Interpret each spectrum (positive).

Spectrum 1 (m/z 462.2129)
70.065:32 72.081:70 84.045:8 84.081:8 86.097:15 120.081:7 150.059:7 177.055:11[C10H9O3+] 187.108:18 189.242:4 211.268:5 215.104:6 219.149:4 219.945:5 221.081:100[C12H13O4+] 222.085:15 223.060:9[C11H11O5+] 247.032:5 249.127:11[C18H17O+] 285.684:4 403.140:11[C21H23O8+ loss of C3H9N] 450.133:4
Call: Best ion formula, uncertain: C24H32NO8+. (p = 0.53). Retention 137 s.

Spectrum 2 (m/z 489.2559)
70.065:12[C4H8N+] 72.081:7[C4H10N+] 84.044:13[C4H6NO+] 86.096:100[C5H12N+] 102.055:15[C4H8NO2+] 120.081:4[C8H10N+] 132.102:17[C6H14NO2+] 157.134:5[C8H17N2O+] 181.061:4[C8H9N2O3+] 183.113:18[C9H15N2O2+] 197.129:25[C10H17N2O2+] 201.124:21[C9H17N2O3+] 215.139:4[C10H19N2O3+] 217.082:15[C8H13N2O5+] 229.118:33[C10H17N2O4+] 243.134:56[C11H19N2O4+] 244.138:7 245.077:19[C9H13N2O6+] 297.076:10 358.160:11[C15H24N3O7+]
Call: Ion C21H37N4O9+, likely [M+H]+ of C21H36N4O9; structure open. Class: Polypeptides. (p = 0.88). Retention 149 s.

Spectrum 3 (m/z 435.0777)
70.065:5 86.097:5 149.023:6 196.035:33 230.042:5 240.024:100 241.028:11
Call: Candidate ion formulas, none certain: C13H21N2NaO11P+ (score 0.18, explains 79%). Fragments with one fitting formula: 86.097 C5H12N+. Retention 122 s.

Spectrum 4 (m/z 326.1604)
70.065:22[C4H8N+] 72.081:16[C4H10N+] 84.044:7[C4H6NO+] 84.081:16[C5H10N+] 86.097:14[C5H12N+] 96.081:5[C6H10N+] 102.055:7[C4H8NO2+] 107.049:21[C7H7O+] 116.071:14[C5H10NO2+] 120.081:7[C8H10N+] 130.087:9[C6H12NO2+] 136.076:6[C8H10NO+] 148.062:13[C6H6N5+] 166.050:8 178.050:5 185.165:11 199.043:6 211.146:5 220.119:100[C10H14N5O+] 221.122:11 280.165:5 326.161:71[C17H20N5O2+ precursor]
Call: Best ion formula, uncertain: C17H20N5O2+. (p = 0.67). Retention 122 s.
Ranked candidates for C17H19N5O2 [M+H]+: 4-[[[9-(oxan-2-yl)purin-6-yl]amino]methyl]phenol, Oc1ccc(CNc2ncnc3c2ncn3C2CCCCO2)cc1 40% | 2-[[[9-(oxan-2-yl)purin-6-yl]amino]methyl]phenol, Oc1ccccc1CNc1ncnc2c1ncn2C1CCCCO1 3% | not listed 57%

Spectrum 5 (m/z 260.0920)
86.097:25 107.049:100[C7H7O+] 108.053:9 130.087:6 145.076:5 148.097:22 153.042:5 170.060:6[C11H8NO+ loss of C3H6O3] 188.071:14[C11H10NO2+ loss of C3H4O2]
Call: Best ion formula, uncertain: C14H14NO4+. (p = 0.55). Retention 123 s.

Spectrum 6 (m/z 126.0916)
55.055:6[C4H7+ loss of C3H5NO] 56.050:1[C3H6N+ loss of C4H6O] 56.965:1 70.065:1[C4H8N+ loss of C3H4O] 79.054:1[C6H7+ loss of CH5NO] 81.070:8[C6H9+ loss of CH3NO] 83.086:4[C6H11+ loss of HNCO] 84.081:1[C5H10N+ loss of C2H2O] 84.960:16 91.054:1[C7H7+ loss of H2O + NH3] 97.052:3 98.060:3[C5H8NO+ loss of C2H4] 98.096:4[C6H12N+ loss of CO] 102.970:3 108.081:9[C7H10N+ loss of H2O] 109.065:14[C7H9O+ loss of NH3] 110.068:1 120.981:1 126.092:100[C7H12NO+ precursor]
Call: Ion formula C7H12NO+; adduct and structure open. Possibly formed in the source. (p = 0.99). Retention 141 s.

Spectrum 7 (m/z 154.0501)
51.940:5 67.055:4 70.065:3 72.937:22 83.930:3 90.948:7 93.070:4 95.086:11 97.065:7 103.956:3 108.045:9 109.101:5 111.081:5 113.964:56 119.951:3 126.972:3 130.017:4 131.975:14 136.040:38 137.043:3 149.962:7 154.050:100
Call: Ion C7H8NO3+, likely [M+H]+ of C7H7NO3; structure open. Retention 139 s.

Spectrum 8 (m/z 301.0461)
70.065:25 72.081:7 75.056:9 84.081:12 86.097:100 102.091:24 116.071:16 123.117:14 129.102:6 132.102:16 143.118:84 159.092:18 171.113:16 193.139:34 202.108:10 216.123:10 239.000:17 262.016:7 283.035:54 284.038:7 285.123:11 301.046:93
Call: Best ion formula, uncertain: C14H9N2O6+. This scan alone may not settle the call. Much of the strong signal is not assigned to this ion. Retention 148 s.

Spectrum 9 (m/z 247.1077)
72.081:7[C4H10N+] 81.034:4[C5H5O+] 84.081:6[C5H10N+] 86.096:6 95.049:3[C6H7O+] 97.065:3[C6H9O+] 119.086:4[C9H11+] 120.081:5[C8H10N+] 123.081:4[C8H11O+] 124.087:38 183.102:4 188.071:6[C11H10NO2+ loss of C2H5NO] 189.055:3[C11H9O3+ loss of C2H6N2] 224.927:27 229.060:6 229.097:81[C13H13N2O2+ loss of H2O] 230.082:5[C13H12NO3+ loss of NH3] 230.091:6 230.101:11 247.108:100[C13H15N2O3+ precursor]
Call: Ion C13H15N2O3+, likely [M+H]+ of C13H14N2O3; structure open. (p = 0.75). Retention 143 s.

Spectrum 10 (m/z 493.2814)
70.065:37[C4H8N+] 84.081:19[C5H10N+] 86.097:34[C5H12N+] 98.097:36[C6H12N+] 100.076:29[C5H10NO+] 112.112:24[C7H14N+] 119.049:27[C8H7O+] 120.057:15[C8H8O+•] 120.081:11[C8H10N+] 129.139:21[C7H17N2+] 155.118:68[C8H15N2O+] 156.121:9 173.129:14[C8H17N2O2+] 212.176:12[C11H22N3O+] 214.192:15[C11H24N3O+] 229.202:33[C11H25N4O+] 251.070:35[C16H11O3+] 265.086:84[C17H13O3+] 266.089:15 322.144:9[C20H20NO3+] 464.254:15[C27H34N3O4+ loss of CH3N] 493.281:100[C28H37N4O4+ precursor]
Call: Ion C28H37N4O4+, likely [M+H]+ of C28H36N4O4; structure open. (p = 0.74). Retention 153 s.
Ranked candidates for C28H36N4O4 [M+H]+: O=C1C2c3cc(ccc3OC2c2ccc(O)cc2)C2CC(O)=NCCCN1CCCCNCCCN2 24% | O=C1CC2NCCCNCCCCN(CCCN1)C(=O)C=Cc1ccc(O)c(c1)Oc1ccc2cc1 20% | O=C1CC2NCCCNCCCCN(CCCN1)C(=O)C1c3c(cccc32)OC1c1ccc(O)cc1 6% | O=C1CC2NCCCCNCCCN(CCCN1)C(=O)C1c3cc2ccc3OC1c1ccc(O)cc1 3% | not listed 47%

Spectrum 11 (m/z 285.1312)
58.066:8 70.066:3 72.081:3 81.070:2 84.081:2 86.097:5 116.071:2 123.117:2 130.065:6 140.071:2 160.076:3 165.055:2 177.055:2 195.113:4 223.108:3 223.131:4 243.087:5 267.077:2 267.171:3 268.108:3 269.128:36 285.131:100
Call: Fragments with one fitting formula: 140.071 C7H10NO2+, 130.065 C9H8N+, 86.097 C5H12N+, 72.081 C4H10N+, 70.066 C4H8N+, 58.066 C3H8N+. Retention 156 s.

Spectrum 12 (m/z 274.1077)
70.065:4[C4H8N+] 86.096:4 120.081:2[C8H10N+] 172.076:2[C11H10NO+] 202.087:20[C12H12NO2+ loss of C3H4O2] 203.090:4 216.066:3[C12H10NO3+ loss of C3H6O] 224.107:2 255.113:6 256.097:56[C15H14NO3+ loss of H2O] 256.117:3 256.133:18 257.056:4 257.101:11 257.136:4 274.107:100[C15H16NO4+ precursor]
Call: Best ion formula, uncertain: C15H16NO4+. (p = 0.73). Retention 144 s.

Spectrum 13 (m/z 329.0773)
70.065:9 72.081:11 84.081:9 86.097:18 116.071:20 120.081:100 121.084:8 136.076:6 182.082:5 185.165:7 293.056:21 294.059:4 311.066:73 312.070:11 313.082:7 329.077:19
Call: Best ion formula, uncertain: C16H13N2O6+. The call may need more than this one scan. Retention 126 s.

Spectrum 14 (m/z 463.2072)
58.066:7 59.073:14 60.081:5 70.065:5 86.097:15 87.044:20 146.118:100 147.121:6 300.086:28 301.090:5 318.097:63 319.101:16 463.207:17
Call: Candidate ion formulas, none certain: C23H31N2O8+ (score 0.52, explains 74%). If right, neutral C23H30N2O8, [M+H]+. Assuming C23H31N2O8+: main product ions: 318.097 C16H16NO6+, 300.086 C16H14NO5+, 146.118 C7H16NO2+, 87.044 C4H7O2+, 86.097 C5H12N+, 70.065 C4H8N+, 60.081 C3H10N+, 58.066 C3H8N+. Retention 120 s.

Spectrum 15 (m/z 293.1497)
70.065:4[C4H8N+] 86.096:61[C5H12N+] 112.112:8[C7H14N+] 136.076:33[C8H10NO+] 162.055:11[C9H8NO2+] 180.066:100[C9H10NO3+] 181.069:11
Call: Best ion formula, uncertain: C15H21N2O4+. This ion alone may not settle the call. (p = 0.75). Retention 145 s.

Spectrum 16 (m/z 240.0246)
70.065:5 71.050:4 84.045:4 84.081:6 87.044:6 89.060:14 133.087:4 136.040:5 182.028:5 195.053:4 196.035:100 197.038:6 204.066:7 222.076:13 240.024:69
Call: Losses from the precursor: CO2 to 196.035. Retention 123 s.

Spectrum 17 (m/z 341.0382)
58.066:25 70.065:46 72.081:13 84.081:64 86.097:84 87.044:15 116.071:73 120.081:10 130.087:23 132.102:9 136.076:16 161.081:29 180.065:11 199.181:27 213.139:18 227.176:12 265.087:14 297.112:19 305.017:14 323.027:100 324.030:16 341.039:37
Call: Ion formula C14H10N2NaO7+; adduct and structure open. This ion alone may not settle the call. Retention 148 s.

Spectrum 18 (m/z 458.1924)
86.096:6[C5H12N+] 124.076:15[C7H10NO+] 138.092:67[C8H12NO+] 139.095:7 168.066:10[C8H10NO3+] 286.071:7[C15H12NO5+] 299.103:22[C16H15N2O4+] 303.098:5[C15H15N2O5+] 304.082:31[C15H14NO6+] 305.085:6 317.113:100[C16H17N2O5+] 318.116:19 321.108:35[C15H17N2O6+] 322.111:7 458.192:5[C23H28N3O7+ precursor]
Call: Best ion formula, uncertain: C23H28N3O7+. (p = 0.82). Retention 161 s.

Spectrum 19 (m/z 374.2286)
70.065:5[C4H8N+] 71.049:43[C4H7O+] 72.081:10[C4H10N+] 84.044:6[C4H6NO+] 84.081:9[C5H10N+] 86.097:83[C5H12N+] 87.100:6 100.076:6[C5H10NO+] 102.055:6[C4H8NO2+] 132.102:16[C6H14NO2+] 143.118:10[C7H15N2O+] 156.102:100[C8H14NO2+] 188.071:12[C11H10NO2+] 197.129:15[C10H17N2O2+] 205.097:6[C11H13N2O2+] 215.139:22[C10H19N2O3+] 221.103:57 233.165:9[C14H21N2O+] 243.134:17[C11H19N2O4+] 261.134:5[C12H21O6+] 315.171:6
Call: Ion C17H32N3O6+, likely [M+H]+ of C17H31N3O6; structure open. (p = 0.81). Retention 156 s.
Ranked candidates for C17H31N3O6 [M+H]+: Ile-Glu-Ile, CCC(C)C(N)C(=O)NC(CCC(=O)O)C(=O)NC(C(=O)O)C(C)CC 17% | Ile-Glu-Leu, CCC(C)C(N)C(=O)NC(CCC(=O)O)C(=O)NC(CC(C)C)C(=O)O 12% | Leu-Glu-Ile, CCC(C)C(NC(=O)C(CCC(=O)O)NC(=O)C(N)CC(C)C)C(=O)O 11% | Leu-Glu-Leu, CC(C)CC(N)C(=O)NC(CCC(=O)O)C(=O)NC(CC(C)C)C(=O)O 5% | not listed 55%

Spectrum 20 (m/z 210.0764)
57.034:9[C3H5O+] 108.044:7[C6H6NO+] 110.060:4[C6H8NO+] 133.101:5 136.040:92[C7H6NO2+ loss of C3H6O2] 137.043:7 154.050:10[C7H8NO3+ from *Nc1ccc(O)c(C(=O)O)c1] 166.086:6[C9H12NO2+ loss of CO2] 192.066:100[C10H10NO3+ loss of H2O] 193.069:11 210.076:82[C10H12NO4+ precursor]
Call: Likely 2-hydroxy-5-(propanoylamino)benzoic acid, CCC(=O)Nc1ccc(O)c(C(=O)O)c1 (C10H11NO4, [M+H]+). Class: Benzene and substituted derivatives. (p = 0.75). Retention 149 s.
Ranked candidates for C10H11NO4 [M+H]+: 2-hydroxy-5-(propanoylamino)benzoic acid, CCC(=O)Nc1ccc(O)c(C(=O)O)c1 75% | 5-amino-2-hydroxy-3-propanoylbenzoic acid, CCC(=O)c1cc(N)cc(C(=O)O)c1O 5% | not listed 20%

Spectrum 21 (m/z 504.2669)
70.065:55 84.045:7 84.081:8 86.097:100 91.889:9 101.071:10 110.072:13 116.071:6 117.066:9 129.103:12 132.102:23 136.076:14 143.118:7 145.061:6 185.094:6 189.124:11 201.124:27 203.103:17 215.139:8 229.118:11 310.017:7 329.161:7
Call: Candidate ion formulas, none certain: C21H38N5O9+ (score 0.20, explains 93%). Fragments with one fitting formula: 145.061 C5H9N2O3+, 143.118 C7H15N2O+, 136.076 C8H10NO+, 132.102 C6H14NO2+, 129.103 C6H13N2O+, 117.066 C4H9N2O2+, 116.071 C5H10NO2+, 110.072 C5H8N3+, 101.071 C4H9N2O+, 86.097 C5H12N+, 84.081 C5H10N+, 84.045 C4H6NO+, 70.065 C4H8N+. Retention 137 s.

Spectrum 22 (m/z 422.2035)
59.050:4[C3H7O+] 70.065:3[C4H8N+] 85.028:6[C4H5O2+] 86.060:7[C4H8NO+] 86.097:5[C5H12N+] 114.055:4[C5H8NO2+] 120.081:4[C8H10N+] 142.050:8[C6H8NO3+] 170.081:27[C8H12NO3+] 188.092:18[C8H14NO4+] 235.119:62[C11H15N4O2+] 236.123:8 247.119:5[C12H15N4O2+] 275.150:17[C14H19N4O2+] 292.177:13 302.161:3 422.203:100[C19H28N5O6+ precursor]
Call: Tentatively COc1cc2nc(N(C)CCCNC(=O)C(O)CCC(=O)O)nc(N)c2cc1OC (C19H27N5O6, [M+H]+). Class: Fatty Acyls. (p = 0.53). Retention 157 s.
Ranked candidates for C19H27N5O6 [M+H]+: COc1cc2nc(N(C)CCCNC(=O)C(O)CCC(=O)O)nc(N)c2cc1OC 53% | not listed 47%
